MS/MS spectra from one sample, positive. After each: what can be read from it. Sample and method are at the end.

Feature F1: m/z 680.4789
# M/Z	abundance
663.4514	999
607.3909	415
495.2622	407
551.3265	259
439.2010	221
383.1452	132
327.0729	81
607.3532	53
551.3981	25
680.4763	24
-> Likely Tris(2,4-di-tert-butylphenyl)phosphate, CC(C)(C)c1ccc(OP(=O)(Oc2ccc(C(C)(C)C)cc2C(C)(C)C)Oc2ccc(C(C)(C)C)cc2C(C)(C)C)c(C(C)(C)C)c1 (C42H63O4P, [M+NH4]+). It comes off at 37.0 min.
Structure candidates for C42H63O4P [M+NH4]+, most likely first: Tris(2,4-di-tert-butylphenyl)phosphate, CC(C)(C)c1ccc(OP(=O)(Oc2ccc(C(C)(C)C)cc2C(C)(C)C)Oc2ccc(C(C)(C)C)cc2C(C)(C)C)c(C(C)(C)C)c1: 0.73; tris(3,5-ditert-butylphenyl) phosphate, CC(C)(C)c1cc(OP(=O)(Oc2cc(C(C)(C)C)cc(C(C)(C)C)c2)Oc2cc(C(C)(C)C)cc(C(C)(C)C)c2)cc(C(C)(C)C)c1: 0.04; none of these: 0.23
Fragment ions: m/z 439.2010 C26H32O4P+; m/z 551.3265 C34H48O4P+; m/z 607.3909 C38H56O4P+ (loss of C4H11N); m/z 663.4514 C42H64O4P+ (loss of NH3); m/z 680.4763 C42H67NO4P+ (precursor)

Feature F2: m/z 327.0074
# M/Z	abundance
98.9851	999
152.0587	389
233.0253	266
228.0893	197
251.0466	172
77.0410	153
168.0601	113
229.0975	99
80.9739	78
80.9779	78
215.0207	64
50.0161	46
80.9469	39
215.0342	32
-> C9H19Cl3O4P+; most likely C9H18Cl3O4P as [M+H]+. No structure assigned. It comes off at 36.7 min.

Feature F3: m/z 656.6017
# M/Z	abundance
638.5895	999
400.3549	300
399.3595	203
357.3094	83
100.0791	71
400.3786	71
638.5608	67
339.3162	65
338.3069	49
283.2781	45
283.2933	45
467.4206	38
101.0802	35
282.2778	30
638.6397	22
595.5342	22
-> Tentative composition C39H79N2O5+. The selected precursor is its M+1 isotope peak. It comes off at 37.7 min.

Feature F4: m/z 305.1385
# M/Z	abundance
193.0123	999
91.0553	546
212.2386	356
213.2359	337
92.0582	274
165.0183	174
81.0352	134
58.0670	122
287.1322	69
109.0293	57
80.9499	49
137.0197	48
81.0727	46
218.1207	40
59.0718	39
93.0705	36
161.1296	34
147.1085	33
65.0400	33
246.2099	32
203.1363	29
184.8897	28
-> Tentative composition C17H21O5+. It comes off at 37.9 min.
Fragment ions: m/z 91.0553 C7H7+; m/z 109.0293 C6H5O2+; m/z 165.0183 C8H5O4+; m/z 193.0123 C9H5O5+

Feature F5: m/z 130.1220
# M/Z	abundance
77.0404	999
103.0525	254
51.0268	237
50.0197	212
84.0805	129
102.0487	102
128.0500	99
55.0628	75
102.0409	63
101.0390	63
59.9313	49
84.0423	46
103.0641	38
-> Neutral losses: C2H6O to 84.0805. By mass alone: 84.0805 C5H10N+. Formula: undetermined. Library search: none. It comes off at 38.1 min.

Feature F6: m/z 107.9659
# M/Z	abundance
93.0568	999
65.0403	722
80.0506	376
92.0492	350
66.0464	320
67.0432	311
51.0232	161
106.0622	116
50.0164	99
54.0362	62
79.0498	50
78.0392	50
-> Formula: undetermined. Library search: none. It comes off at 36.7 min.

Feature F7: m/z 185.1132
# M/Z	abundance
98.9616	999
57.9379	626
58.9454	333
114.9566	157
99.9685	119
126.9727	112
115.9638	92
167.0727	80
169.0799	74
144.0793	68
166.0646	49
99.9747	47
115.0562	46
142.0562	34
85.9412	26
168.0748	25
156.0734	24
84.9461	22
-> Likely inorganic or metal-containing ion. It comes off at 36.7 min.

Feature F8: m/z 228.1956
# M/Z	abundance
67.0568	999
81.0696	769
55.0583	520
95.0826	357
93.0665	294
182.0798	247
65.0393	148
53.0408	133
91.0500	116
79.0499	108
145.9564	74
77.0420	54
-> Tentative composition C13H26NO2+. The call may need more than this one scan. Much of the strong signal is not assigned to this ion. It comes off at 36.7 min.

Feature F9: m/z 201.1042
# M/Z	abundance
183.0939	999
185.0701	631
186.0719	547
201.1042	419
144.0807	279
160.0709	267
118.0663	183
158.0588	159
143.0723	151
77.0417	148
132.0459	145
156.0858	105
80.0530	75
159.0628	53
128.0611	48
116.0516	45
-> Neutral losses: H2O to 183.0939. By mass alone: 118.0663 C8H8N+. Formula: undetermined. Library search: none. It comes off at 36.7 min.

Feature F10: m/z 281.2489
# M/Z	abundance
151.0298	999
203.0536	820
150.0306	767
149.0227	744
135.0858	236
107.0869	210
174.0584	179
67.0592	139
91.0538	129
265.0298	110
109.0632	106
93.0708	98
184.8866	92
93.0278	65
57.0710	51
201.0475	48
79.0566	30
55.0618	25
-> Tentative composition C18H33O2+. The call may need more than this one scan. Much of the strong signal is not assigned to this ion. It comes off at 37.7 min.

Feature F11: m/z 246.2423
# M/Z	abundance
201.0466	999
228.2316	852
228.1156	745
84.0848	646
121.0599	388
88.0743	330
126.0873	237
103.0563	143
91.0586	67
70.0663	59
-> Neutral losses: H2O to 228.2316. Formula: undetermined. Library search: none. It comes off at 36.7 min.

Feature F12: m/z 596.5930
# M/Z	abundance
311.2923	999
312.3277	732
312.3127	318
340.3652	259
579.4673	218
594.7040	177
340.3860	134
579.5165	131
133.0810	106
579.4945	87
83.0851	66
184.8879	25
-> Tentative composition C38H78NO3+. A better scan would help confirm this. It comes off at 37.5 min.

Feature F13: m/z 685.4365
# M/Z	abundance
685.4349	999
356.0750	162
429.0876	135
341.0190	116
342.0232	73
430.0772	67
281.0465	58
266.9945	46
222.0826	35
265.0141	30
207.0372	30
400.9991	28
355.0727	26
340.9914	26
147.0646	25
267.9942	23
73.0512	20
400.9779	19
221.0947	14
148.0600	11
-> Ion formula C42H63NaO4P+; adduct and structure open. This ion alone may not settle the call. It comes off at 36.9 min.

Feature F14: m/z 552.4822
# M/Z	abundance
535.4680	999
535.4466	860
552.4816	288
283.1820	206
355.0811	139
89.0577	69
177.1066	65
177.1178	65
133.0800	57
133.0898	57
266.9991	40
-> Tentative composition C30H66NO7+. A better scan would help confirm this. It comes off at 37.6 min.

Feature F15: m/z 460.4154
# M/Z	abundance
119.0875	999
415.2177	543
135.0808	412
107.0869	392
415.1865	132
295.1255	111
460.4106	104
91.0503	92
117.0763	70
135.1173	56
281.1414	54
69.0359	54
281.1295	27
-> By mass alone: 135.1173 C10H15+, 107.0869 C8H11+. Formula: undetermined. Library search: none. It comes off at 36.9 min.

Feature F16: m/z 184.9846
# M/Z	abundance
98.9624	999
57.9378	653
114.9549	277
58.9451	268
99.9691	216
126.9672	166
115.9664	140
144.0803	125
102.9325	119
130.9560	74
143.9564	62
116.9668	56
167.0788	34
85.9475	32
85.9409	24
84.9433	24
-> Likely inorganic or metal-containing ion. It comes off at 36.7 min.

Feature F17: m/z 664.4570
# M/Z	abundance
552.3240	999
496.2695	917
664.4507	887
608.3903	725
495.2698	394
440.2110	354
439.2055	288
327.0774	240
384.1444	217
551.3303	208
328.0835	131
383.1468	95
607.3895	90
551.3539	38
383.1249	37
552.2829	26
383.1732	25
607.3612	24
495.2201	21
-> Ion formula C42H64O4P+; adduct and structure open. The selected precursor is its M+1 isotope peak. It comes off at 37.0 min.

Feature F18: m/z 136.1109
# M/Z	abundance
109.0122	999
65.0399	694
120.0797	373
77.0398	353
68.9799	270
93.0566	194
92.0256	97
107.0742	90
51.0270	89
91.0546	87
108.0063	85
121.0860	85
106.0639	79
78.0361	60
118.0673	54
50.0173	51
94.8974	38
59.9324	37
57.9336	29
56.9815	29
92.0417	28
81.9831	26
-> Ion formula C9H14N+; adduct and structure open. It comes off at 36.7 min.

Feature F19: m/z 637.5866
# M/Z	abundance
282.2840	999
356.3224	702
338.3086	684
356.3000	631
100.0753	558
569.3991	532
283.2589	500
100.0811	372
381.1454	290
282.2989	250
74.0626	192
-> Ion formula C39H77N2O4+; adduct and structure open. This ion alone may not settle the call. It comes off at 37.7 min.

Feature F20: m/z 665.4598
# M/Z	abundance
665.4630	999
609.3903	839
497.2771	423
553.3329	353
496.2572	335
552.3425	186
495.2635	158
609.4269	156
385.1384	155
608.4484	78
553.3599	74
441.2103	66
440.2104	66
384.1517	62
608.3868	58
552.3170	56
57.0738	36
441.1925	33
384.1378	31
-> Tentative composition C42H64O4P+. The selected precursor is its M+2 isotope peak. It comes off at 36.9 min.

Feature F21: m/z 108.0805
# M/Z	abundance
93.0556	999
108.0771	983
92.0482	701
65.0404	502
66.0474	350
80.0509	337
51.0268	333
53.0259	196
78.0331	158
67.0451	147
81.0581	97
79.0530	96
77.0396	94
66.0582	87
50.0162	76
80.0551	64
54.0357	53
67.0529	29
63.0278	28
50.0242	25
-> By mass alone: 93.0556 C3H9O3+, 77.0396 C6H5+. Formula: undetermined. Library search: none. It comes off at 36.7 min.

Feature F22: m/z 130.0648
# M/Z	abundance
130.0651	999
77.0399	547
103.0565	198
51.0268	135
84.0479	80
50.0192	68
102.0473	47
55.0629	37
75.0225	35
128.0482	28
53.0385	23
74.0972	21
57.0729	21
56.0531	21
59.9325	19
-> Tentative composition C9H8N+. The call may need more than this one scan. It comes off at 36.7 min.

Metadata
Source given for the study: vinegar
Mass spectrometer: Agilent 5977B,  TripleTOF5600
Material: commercial vinegar
Project: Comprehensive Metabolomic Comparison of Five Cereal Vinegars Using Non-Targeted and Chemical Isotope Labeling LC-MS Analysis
Tags: GC-MS, LC-MS
